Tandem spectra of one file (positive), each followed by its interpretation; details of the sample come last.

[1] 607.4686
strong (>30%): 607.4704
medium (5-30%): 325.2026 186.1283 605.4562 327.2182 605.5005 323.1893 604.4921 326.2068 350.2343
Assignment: No confident formula. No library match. RT = 10.7 min

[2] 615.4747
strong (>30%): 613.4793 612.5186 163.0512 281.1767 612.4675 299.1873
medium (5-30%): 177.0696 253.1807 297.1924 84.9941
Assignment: No confident formula. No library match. RT = 10.5 min

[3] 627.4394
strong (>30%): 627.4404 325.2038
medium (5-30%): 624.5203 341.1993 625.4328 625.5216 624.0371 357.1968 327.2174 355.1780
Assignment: No confident formula. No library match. RT = 9.5 min

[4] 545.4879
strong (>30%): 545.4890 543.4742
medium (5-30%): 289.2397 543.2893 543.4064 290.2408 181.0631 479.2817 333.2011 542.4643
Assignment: Ranked ion formulas (unconfirmed): C31H65N2O5+, score 0.13. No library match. RT = 11.8 min

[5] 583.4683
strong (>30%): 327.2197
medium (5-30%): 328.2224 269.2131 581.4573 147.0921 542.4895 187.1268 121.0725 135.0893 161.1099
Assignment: No confident formula. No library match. RT = 11.3 min

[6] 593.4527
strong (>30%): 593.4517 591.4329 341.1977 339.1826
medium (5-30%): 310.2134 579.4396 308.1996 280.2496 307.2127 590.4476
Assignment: No confident formula. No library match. RT = 10.0 min

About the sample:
Organism: Sarcophyton glaucum
Mass spectrometer: maXis
Preparation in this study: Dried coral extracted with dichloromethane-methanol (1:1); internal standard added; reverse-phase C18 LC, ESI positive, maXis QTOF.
This injection: material: soft coral tissue, dried; latitude and longitude as deposited: 7.27 N, 134.53 E; extract: dichloromethane-methanol (1:1); genotype: clade D; method: C18 reverse phase, ESI positive, maXis
Project: Sarcophyton coral samples from Palau
Tags: coral
Accession: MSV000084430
